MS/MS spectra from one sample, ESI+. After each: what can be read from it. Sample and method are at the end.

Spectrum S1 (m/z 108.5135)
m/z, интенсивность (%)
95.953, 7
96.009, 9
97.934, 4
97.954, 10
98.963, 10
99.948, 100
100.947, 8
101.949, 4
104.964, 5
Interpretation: Reads as inorganic or metal-containing ion. It comes off at 674 s.

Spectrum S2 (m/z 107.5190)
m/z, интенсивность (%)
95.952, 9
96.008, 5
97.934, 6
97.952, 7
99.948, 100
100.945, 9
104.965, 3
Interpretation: Reads as inorganic or metal-containing ion. It comes off at 620 s.

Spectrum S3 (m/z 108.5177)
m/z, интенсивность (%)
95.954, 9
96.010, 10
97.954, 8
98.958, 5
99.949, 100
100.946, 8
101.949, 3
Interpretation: Reads as inorganic or metal-containing ion. It comes off at 691 s.

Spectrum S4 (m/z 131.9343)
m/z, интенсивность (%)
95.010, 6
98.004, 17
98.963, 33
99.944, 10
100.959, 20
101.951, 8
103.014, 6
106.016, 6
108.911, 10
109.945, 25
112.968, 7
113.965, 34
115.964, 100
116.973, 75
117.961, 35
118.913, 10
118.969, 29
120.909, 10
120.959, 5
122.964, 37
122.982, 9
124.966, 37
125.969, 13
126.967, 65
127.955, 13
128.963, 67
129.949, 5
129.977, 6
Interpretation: Reads as inorganic or metal-containing ion. It comes off at 699 s.

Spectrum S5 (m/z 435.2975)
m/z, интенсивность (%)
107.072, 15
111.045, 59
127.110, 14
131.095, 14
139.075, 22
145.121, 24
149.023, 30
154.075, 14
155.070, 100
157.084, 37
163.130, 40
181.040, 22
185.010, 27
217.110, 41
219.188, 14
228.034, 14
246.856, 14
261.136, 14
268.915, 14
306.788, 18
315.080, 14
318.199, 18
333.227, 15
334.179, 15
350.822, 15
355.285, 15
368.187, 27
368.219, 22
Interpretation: Tentative composition C22H43O8+. Much of the strong signal is not assigned to this ion. It comes off at 701 s.

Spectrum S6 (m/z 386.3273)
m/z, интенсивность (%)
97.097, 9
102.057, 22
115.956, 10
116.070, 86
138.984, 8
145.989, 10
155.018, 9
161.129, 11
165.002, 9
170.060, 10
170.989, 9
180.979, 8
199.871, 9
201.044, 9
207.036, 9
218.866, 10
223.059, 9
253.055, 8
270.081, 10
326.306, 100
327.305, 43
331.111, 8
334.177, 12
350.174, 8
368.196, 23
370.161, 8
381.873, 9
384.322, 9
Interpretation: Tentative composition C22H44NO4+. It comes off at 690 s.
Peak assignments: 102.057 = C4H8NO2+ | 116.070 = C5H10NO2+ | 326.306 = C20H40NO2+ loss of C2H4O2

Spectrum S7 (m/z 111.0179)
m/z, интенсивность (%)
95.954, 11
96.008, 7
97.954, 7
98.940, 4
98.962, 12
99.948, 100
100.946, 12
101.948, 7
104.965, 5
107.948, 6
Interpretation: Reads as inorganic or metal-containing ion. It comes off at 691 s.

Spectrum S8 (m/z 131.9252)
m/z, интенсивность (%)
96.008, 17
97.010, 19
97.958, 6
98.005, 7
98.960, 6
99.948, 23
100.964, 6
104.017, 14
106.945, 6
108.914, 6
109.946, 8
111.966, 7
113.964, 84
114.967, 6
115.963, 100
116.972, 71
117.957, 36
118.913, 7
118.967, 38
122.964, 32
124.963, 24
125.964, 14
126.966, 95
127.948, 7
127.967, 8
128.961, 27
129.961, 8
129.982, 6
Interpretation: Reads as inorganic or metal-containing ion. It comes off at 626 s.

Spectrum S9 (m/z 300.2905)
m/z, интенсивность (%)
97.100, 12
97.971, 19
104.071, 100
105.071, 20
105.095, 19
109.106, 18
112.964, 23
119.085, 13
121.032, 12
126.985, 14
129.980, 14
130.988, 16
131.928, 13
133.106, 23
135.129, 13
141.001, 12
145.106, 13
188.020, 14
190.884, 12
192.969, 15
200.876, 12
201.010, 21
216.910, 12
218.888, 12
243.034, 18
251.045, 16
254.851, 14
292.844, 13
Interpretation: Tentative composition C18H38NO2+. Much of the strong signal is not assigned to this ion. It comes off at 639 s.

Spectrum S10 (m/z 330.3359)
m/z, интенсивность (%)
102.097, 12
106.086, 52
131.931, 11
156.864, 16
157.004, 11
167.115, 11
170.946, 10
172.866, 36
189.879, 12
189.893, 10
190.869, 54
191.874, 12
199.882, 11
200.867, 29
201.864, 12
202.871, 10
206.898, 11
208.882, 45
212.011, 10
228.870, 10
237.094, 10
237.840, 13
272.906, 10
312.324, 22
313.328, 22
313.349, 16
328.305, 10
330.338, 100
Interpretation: Tentative composition C20H44NO2+. This scan alone may not settle the call. Much of the strong signal is not assigned to this ion. It comes off at 677 s.

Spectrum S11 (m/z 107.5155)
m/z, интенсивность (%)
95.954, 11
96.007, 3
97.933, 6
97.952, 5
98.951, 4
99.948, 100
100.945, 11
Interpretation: Reads as inorganic or metal-containing ion. It comes off at 663 s.

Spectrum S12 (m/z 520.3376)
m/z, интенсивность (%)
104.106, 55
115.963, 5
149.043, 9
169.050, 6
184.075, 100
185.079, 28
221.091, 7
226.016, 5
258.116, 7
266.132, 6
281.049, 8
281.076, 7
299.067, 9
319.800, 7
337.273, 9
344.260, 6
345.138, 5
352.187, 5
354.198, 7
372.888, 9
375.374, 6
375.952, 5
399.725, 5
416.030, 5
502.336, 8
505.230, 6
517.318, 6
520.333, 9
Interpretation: Tentatively the lipid LPC 18:2 (C26H50NO7P, [M+H]+). It comes off at 669 s.
Peak assignments: 104.106 = C5H14NO+ | 169.050 = C8H9O4+ | 281.076 = C10H18O7P+ | 337.273 = C21H37O3+ | 352.187 = C15H31NO6P+

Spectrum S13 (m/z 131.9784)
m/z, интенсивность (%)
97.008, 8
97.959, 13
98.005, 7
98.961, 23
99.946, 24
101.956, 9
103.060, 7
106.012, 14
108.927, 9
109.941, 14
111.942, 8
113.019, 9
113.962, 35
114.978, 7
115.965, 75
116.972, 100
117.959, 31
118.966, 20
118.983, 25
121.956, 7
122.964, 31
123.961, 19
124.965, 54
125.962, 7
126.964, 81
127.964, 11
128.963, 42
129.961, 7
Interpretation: Reads as inorganic or metal-containing ion. It comes off at 687 s.

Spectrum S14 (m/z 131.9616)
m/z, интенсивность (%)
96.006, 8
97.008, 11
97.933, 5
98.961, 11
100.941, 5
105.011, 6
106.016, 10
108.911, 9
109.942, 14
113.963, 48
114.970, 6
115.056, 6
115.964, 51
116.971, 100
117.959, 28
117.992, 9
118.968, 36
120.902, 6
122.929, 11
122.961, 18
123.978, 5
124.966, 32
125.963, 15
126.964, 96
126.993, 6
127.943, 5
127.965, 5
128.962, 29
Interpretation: Reads as inorganic or metal-containing ion. It comes off at 681 s.

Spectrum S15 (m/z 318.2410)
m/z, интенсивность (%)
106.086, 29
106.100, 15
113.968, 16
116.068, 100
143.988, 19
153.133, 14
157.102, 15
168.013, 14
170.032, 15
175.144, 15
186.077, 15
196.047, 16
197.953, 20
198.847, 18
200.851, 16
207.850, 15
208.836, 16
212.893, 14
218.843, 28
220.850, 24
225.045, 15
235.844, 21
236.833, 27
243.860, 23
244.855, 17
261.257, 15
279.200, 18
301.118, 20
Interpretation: Tentative composition C18H33NNaO2+. Another ion of the same compound would help confirm this. Much of the strong signal is not assigned to this ion. It comes off at 693 s.

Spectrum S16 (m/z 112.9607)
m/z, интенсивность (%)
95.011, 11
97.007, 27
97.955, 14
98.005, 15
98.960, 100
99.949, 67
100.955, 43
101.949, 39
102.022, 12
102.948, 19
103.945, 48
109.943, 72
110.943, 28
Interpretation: Reads as inorganic or metal-containing ion. It comes off at 634 s.

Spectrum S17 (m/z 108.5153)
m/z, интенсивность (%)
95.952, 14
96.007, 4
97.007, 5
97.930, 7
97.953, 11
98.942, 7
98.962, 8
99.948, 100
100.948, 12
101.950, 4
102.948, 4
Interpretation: Reads as inorganic or metal-containing ion. It comes off at 665 s.

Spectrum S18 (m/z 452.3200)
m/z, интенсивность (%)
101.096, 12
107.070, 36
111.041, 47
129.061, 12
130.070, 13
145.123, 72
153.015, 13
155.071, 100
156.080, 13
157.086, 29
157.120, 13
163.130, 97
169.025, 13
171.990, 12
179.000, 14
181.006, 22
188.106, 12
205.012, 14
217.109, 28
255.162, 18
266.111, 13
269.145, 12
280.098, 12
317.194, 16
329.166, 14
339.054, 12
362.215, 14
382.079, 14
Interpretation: Tentative composition C22H46NO8+. This scan alone may not settle the call. Much of the strong signal is not assigned to this ion. It comes off at 701 s.

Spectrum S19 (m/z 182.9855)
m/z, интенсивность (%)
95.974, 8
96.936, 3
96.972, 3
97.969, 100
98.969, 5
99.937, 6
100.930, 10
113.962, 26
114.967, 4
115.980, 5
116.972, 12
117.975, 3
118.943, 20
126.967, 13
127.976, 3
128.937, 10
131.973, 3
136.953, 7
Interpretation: Reads as inorganic or metal-containing ion. It comes off at 638 s.

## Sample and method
Organism or sample type: Penicillium solitum
Acquired on: compact
Study design: Wild type and laeA regulator mutant Penicillium solitum were grown on cheese curd agar and extracted with acetonitrile. The design compares the secondary metabolite profiles of the mutant with wild type, with an uninoculated agar control.
Preparation in this study: Cultures grown on Cheese Curd Agar, extracted with acetonitrile, analysed by LC-MS/MS on a Bruker compact instrument.
This injection: extract: acetonitrile; genotype: wild type; method: LC-MS/MS, Bruker compact; medium: Cheese Curd Agar
Dataset: 20200304 WT laeA P.solitum extracts
MassIVE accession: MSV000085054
